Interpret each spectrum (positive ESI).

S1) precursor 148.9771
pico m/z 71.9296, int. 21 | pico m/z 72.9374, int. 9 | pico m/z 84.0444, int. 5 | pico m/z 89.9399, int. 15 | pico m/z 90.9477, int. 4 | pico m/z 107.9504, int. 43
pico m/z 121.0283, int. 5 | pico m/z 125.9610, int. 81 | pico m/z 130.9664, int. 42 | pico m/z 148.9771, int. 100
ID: Probably not a sample metabolite as such: iron adduct ion, FeC2H7NO3+. Estimated probability 0.97. Eluted at 2.1 min.

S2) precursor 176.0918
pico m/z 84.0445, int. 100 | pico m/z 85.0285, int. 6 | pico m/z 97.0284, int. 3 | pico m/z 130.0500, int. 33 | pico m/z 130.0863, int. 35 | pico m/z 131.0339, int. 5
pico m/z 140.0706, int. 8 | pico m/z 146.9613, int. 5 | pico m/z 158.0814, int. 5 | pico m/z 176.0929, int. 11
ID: [M+H]+ of C7H13NO4; best candidate, uncertain: Poly(gamma-ethyl L-glutamate), CCOC(=O)CCC(N)C(=O)O. Likely class: Carboxylic acids and derivatives. Estimated probability 0.63. Eluted at 2.1 min.
Assigned peaks: m/z 176.0929 precursor; m/z 158.0814 C7H12NO3+; m/z 140.0706 C7H10NO2+; m/z 131.0339 C5H7O4+; m/z 130.0863 C6H12NO2+; m/z 130.0500 C5H8NO3+; m/z 85.0285 C4H5O2+; m/z 84.0445 C4H6NO+
Chance of each structure for C7H13NO4 [M+H]+: Poly(gamma-ethyl L-glutamate), CCOC(=O)CCC(N)C(=O)O (63%); something else (37%)

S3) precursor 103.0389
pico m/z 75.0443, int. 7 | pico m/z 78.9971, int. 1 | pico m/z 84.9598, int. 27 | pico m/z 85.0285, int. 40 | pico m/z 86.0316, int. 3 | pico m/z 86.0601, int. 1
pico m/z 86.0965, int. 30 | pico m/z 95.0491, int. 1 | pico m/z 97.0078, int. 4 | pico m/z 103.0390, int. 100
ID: Losses from the precursor: H2O to 85.0285, CO to 75.0443. Fragments with one fitting formula: 85.0285 C4H5O2+, 75.0443 C3H7O2+. No confident formula. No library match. Eluted at 2.1 min.

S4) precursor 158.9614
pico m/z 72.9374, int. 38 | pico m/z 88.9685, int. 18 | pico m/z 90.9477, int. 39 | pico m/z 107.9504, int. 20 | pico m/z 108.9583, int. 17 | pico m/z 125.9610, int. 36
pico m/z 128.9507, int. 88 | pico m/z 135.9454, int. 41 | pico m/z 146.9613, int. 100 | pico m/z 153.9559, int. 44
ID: Likely inorganic or metal-containing ion. Estimated probability 0.80. Eluted at 2.2 min.

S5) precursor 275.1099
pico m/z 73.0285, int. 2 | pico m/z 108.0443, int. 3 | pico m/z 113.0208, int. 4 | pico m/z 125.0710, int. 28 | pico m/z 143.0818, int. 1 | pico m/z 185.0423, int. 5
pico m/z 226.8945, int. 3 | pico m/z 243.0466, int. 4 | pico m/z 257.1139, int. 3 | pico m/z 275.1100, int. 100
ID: The ion is C10H20NaO7+. This scan alone may not settle the call. Eluted at 2.2 min.

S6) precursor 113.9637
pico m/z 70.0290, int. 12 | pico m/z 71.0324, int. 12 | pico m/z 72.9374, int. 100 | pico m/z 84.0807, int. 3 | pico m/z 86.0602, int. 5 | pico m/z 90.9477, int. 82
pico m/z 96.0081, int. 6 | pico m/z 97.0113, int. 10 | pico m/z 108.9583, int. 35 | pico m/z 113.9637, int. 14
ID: Probably not a sample metabolite as such: iron adduct ion, FeC2H4NO+. Estimated probability 0.97. Eluted at 2.2 min.

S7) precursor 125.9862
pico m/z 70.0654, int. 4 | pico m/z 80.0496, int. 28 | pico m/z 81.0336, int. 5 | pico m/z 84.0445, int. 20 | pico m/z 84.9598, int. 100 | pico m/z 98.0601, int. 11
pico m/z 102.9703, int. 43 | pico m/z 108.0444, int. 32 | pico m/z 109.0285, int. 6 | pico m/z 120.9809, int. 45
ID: Probably not a sample metabolite as such: calcium adduct ion, CaC3H4NO2+. Estimated probability 0.65. Eluted at 2.2 min.

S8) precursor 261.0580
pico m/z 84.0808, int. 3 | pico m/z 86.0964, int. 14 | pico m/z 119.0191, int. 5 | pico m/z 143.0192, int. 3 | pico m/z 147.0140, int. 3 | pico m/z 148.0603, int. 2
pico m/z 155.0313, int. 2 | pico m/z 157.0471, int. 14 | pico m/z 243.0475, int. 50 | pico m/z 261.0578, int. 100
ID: Losses from the precursor: H2O to 243.0475. No confident formula. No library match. Eluted at 2.2 min.

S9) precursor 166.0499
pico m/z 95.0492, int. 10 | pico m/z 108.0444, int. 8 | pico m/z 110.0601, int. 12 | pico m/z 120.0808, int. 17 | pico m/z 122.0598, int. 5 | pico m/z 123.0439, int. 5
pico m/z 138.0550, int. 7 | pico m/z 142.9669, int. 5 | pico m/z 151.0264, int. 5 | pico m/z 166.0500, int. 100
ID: Ion C8H8NO3+, likely [M+H]+ of C8H7NO3; structure open. Estimated probability 0.88. Eluted at 2.3 min.
Assigned peaks: m/z 166.0500 precursor; m/z 151.0264 C7H5NO3+•; m/z 138.0550 C7H8NO2+; m/z 123.0439 C7H7O2+; m/z 122.0598 C7H8NO+; m/z 110.0601 C6H8NO+; m/z 108.0444 C6H6NO+; m/z 95.0492 C6H7O+
Chance of each structure for C8H7NO3 [M+H]+: Coixol, COc1ccc2nc(O)oc2c1 (46%); 5-methoxy-3H-1,3-benzoxazol-2-one, COc1ccc2oc(=O)[nH]c2c1 (11%); something else (43%)

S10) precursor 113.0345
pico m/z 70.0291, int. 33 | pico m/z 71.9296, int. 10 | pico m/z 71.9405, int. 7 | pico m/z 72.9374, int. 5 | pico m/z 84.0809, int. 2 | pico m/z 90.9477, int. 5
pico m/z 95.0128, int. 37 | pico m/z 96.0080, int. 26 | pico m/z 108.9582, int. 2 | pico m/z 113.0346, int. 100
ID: The ion is C4H5N2O2+. Eluted at 2.3 min.

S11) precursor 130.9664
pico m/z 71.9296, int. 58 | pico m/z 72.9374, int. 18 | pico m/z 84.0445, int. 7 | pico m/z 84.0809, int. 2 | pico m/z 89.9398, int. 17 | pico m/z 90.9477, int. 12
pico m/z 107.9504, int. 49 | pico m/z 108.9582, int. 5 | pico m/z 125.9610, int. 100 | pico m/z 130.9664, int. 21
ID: Likely inorganic or metal-containing ion. Estimated probability 0.80. Eluted at 2.3 min.

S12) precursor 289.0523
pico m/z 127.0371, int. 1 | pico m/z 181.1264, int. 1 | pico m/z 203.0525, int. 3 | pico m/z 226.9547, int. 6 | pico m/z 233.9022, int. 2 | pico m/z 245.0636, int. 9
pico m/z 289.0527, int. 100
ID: Ion formula probably C9H14NaO9+. Estimated probability 0.52. Eluted at 2.3 min.
Assigned peaks: m/z 289.0527 precursor; m/z 245.0636 C8H14NaO7+; m/z 203.0525 C6H12NaO6+; m/z 127.0371 C4H8NaO3+
Chance of each structure for C9H14O9 [M+Na]+: O=C(O)C(CC1OC(O)C(O)C(O)C1O)C(=O)O (11%); O=C(O)CC(=O)OCC1OC(O)C(O)C(O)C1O (3%); something else (86%)

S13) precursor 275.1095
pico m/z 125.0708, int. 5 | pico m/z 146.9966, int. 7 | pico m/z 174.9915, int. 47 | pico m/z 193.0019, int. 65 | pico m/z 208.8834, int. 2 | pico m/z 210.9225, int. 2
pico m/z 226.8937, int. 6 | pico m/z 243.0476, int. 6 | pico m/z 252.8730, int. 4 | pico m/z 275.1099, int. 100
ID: The ion is C10H20NaO7+. This scan alone may not settle the call. Eluted at 2.4 min.

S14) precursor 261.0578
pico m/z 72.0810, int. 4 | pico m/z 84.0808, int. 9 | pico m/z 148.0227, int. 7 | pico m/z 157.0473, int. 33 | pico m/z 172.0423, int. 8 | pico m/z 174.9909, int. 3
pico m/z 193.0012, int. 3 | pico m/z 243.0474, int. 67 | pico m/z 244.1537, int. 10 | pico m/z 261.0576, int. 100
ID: Losses from the precursor: H2O to 243.0474. No confident formula. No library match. Eluted at 2.4 min.

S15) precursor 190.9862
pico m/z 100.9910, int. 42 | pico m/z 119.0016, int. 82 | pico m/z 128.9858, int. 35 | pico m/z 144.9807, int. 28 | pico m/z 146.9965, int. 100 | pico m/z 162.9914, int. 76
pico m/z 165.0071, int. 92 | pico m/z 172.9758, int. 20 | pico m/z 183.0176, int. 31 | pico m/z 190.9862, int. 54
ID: Probably not a sample metabolite as such: calcium adduct ion, CaC4H7O6+. Estimated probability 0.96. Eluted at 2.4 min.

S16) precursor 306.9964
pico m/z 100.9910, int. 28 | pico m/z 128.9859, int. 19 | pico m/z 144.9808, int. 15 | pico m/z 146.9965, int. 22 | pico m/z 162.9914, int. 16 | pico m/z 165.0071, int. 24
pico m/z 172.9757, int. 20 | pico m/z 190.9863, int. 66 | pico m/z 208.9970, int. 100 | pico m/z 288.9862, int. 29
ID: Probably not a sample metabolite as such: calcium adduct ion, CaC8H11O10+. Estimated probability 0.92. Eluted at 2.4 min.

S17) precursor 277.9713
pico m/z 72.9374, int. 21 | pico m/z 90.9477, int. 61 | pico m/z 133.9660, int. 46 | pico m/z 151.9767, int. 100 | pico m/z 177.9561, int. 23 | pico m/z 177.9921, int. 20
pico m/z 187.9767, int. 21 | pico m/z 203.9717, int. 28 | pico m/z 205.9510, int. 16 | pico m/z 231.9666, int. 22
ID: Likely inorganic or metal-containing ion. Estimated probability 0.80. Eluted at 2.4 min.

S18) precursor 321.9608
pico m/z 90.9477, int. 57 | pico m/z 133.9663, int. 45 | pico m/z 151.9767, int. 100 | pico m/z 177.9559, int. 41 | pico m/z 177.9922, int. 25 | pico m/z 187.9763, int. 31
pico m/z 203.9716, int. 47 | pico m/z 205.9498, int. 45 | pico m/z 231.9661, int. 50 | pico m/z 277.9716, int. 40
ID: Likely inorganic or metal-containing ion. Estimated probability 0.80. Eluted at 2.4 min.

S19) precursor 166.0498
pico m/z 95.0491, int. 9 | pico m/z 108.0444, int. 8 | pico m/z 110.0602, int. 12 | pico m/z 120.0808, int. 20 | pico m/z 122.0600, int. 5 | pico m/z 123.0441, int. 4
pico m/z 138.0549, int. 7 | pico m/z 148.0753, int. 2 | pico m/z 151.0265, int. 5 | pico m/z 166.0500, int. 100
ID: Ion C8H8NO3+, likely [M+H]+ of C8H7NO3; structure open. Estimated probability 0.88. Eluted at 2.5 min.
Assigned peaks: m/z 166.0500 precursor; m/z 151.0265 C7H5NO3+•; m/z 138.0549 C7H8NO2+; m/z 123.0441 C7H7O2+; m/z 122.0600 C7H8NO+; m/z 110.0602 C6H8NO+; m/z 108.0444 C6H6NO+; m/z 95.0491 C6H7O+
Chance of each structure for C8H7NO3 [M+H]+: Coixol, COc1ccc2nc(O)oc2c1 (46%); 5-methoxy-3H-1,3-benzoxazol-2-one, COc1ccc2oc(=O)[nH]c2c1 (11%); something else (43%)

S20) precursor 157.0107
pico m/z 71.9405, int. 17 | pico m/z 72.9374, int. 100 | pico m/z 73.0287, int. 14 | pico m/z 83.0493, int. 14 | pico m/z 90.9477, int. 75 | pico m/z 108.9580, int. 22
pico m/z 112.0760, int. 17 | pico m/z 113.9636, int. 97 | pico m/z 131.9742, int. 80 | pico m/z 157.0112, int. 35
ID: Likely inorganic or metal-containing ion. Estimated probability 0.80. Eluted at 2.6 min.

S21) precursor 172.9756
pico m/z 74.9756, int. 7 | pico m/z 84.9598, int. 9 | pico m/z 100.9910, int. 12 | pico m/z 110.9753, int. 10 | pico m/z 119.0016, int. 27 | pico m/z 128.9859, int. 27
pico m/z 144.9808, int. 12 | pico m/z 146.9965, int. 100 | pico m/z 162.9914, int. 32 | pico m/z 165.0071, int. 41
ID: Probably not a sample metabolite as such: calcium adduct ion, CaC4H5O5+. Estimated probability 0.86. Eluted at 2.6 min.

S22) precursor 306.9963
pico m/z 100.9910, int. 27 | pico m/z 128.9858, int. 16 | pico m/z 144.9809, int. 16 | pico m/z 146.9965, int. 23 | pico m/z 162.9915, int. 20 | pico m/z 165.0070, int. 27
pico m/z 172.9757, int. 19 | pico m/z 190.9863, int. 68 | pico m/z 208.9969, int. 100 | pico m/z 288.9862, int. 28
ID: Probably not a sample metabolite as such: calcium adduct ion, CaC8H11O10+. Estimated probability 0.92. Eluted at 2.6 min.

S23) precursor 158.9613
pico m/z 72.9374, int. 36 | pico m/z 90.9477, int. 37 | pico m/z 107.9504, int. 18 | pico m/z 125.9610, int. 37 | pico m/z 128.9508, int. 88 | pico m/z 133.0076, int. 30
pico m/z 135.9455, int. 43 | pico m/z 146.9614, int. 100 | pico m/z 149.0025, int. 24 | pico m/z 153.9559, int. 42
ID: Likely inorganic or metal-containing ion. Estimated probability 0.80. Eluted at 2.6 min.

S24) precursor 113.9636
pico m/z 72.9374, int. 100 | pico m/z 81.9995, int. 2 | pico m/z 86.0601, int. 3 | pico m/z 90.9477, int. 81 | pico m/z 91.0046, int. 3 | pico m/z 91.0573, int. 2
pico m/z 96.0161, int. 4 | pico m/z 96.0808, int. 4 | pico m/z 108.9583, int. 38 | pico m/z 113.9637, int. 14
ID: Probably not a sample metabolite as such: iron adduct ion, FeC2H4NO+. Estimated probability 0.97. Eluted at 2.6 min.

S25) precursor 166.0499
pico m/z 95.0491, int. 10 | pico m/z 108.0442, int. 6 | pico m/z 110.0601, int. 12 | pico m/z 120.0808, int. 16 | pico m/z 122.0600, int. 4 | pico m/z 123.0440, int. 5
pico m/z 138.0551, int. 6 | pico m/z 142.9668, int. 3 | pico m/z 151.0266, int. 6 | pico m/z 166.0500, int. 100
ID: Ion C8H8NO3+, likely [M+H]+ of C8H7NO3; structure open. Estimated probability 0.88. Eluted at 2.7 min.
Assigned peaks: m/z 166.0500 precursor; m/z 151.0266 C7H5NO3+•; m/z 138.0551 C7H8NO2+; m/z 123.0440 C7H7O2+; m/z 122.0600 C7H8NO+; m/z 110.0601 C6H8NO+; m/z 108.0442 C6H6NO+; m/z 95.0491 C6H7O+
Chance of each structure for C8H7NO3 [M+H]+: Coixol, COc1ccc2nc(O)oc2c1 (46%); 5-methoxy-3H-1,3-benzoxazol-2-one, COc1ccc2oc(=O)[nH]c2c1 (11%); something else (43%)

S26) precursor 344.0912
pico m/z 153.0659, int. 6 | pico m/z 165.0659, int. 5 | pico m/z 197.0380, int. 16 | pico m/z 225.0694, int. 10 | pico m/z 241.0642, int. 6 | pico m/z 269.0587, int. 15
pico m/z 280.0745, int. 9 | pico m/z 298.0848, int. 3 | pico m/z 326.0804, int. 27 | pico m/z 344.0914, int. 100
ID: Ion C13H18N3O6S+, likely [M+H]+ of C13H17N3O6S; structure open. Estimated probability 0.72. Eluted at 2.7 min.
Assigned peaks: m/z 344.0914 precursor; m/z 326.0804 C13H16N3O5S+; m/z 298.0848 C12H16N3O4S+; m/z 280.0745 C12H14N3O3S+; m/z 269.0587 C11H13N2O4S+; m/z 241.0642 C10H13N2O3S+; m/z 225.0694 C10H13N2O2S+; m/z 197.0380 C8H9N2O2S+; m/z 165.0659 C8H9N2O2+; m/z 153.0659 C7H9N2O2+

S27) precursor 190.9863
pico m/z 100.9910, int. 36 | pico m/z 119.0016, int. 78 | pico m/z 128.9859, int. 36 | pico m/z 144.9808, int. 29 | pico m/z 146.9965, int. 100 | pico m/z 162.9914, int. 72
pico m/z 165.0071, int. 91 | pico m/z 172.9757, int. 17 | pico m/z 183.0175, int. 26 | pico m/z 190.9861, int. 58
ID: Probably not a sample metabolite as such: calcium adduct ion, CaC4H7O6+. Estimated probability 0.96. Eluted at 2.7 min.

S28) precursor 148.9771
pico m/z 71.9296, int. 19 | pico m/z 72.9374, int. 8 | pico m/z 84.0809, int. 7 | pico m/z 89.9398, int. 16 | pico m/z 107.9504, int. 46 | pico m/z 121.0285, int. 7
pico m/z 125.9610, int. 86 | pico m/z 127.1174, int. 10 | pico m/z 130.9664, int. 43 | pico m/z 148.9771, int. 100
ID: Probably not a sample metabolite as such: iron adduct ion, FeC2H7NO3+. Estimated probability 0.97. Eluted at 2.8 min.

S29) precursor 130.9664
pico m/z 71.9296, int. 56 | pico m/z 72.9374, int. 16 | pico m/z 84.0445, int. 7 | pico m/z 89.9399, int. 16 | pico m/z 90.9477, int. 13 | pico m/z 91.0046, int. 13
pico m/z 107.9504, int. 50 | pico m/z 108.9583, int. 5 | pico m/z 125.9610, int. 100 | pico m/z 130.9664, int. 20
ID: Likely inorganic or metal-containing ion. Estimated probability 0.80. Eluted at 2.8 min.

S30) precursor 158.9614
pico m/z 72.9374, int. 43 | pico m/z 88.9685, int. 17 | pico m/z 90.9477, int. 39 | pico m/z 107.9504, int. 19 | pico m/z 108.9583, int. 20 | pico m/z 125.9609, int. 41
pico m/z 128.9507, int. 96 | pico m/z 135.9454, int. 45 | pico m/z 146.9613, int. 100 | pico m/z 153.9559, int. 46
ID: Likely inorganic or metal-containing ion. Estimated probability 0.80. Eluted at 2.8 min.

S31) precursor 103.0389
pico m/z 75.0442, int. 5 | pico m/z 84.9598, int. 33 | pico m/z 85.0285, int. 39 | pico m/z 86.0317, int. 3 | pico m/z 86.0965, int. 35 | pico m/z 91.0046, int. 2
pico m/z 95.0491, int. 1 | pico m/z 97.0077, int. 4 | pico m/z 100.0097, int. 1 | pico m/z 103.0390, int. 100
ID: Losses from the precursor: H2O to 85.0285, CO to 75.0442. Fragments with one fitting formula: 85.0285 C4H5O2+, 75.0442 C3H7O2+. No confident formula. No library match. Eluted at 2.8 min.

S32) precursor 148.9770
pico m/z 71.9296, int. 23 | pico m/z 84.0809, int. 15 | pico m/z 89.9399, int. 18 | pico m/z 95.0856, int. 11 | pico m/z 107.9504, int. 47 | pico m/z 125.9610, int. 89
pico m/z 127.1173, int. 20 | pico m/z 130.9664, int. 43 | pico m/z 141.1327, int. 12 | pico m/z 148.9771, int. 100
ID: Probably not a sample metabolite as such: iron adduct ion, FeC2H7NO3+. Estimated probability 0.97. Eluted at 2.9 min.

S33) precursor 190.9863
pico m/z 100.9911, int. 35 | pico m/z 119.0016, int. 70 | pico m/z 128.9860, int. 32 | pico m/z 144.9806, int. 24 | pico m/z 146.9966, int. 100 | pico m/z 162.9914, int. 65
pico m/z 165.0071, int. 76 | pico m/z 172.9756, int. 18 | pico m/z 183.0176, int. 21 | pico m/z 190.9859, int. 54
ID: Probably not a sample metabolite as such: calcium adduct ion, CaC4H7O6+. Estimated probability 0.96. Eluted at 2.9 min.

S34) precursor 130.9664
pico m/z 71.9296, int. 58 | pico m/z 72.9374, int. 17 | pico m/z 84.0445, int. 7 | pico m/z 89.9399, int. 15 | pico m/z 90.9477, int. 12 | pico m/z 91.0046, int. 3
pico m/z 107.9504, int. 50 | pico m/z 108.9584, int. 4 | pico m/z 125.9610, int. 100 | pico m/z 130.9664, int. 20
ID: Likely inorganic or metal-containing ion. Estimated probability 0.80. Eluted at 2.9 min.

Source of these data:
Species: Solanum lycopersicum
Acquired on: Q Exactive
Extract: methanol-water (1:1)
Method: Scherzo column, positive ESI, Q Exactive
Material: Seedling
Time: 1 days post planting
Title: Tomato Endophyte Positive Mode
Keywords: Tomato, Endophyte
Accession: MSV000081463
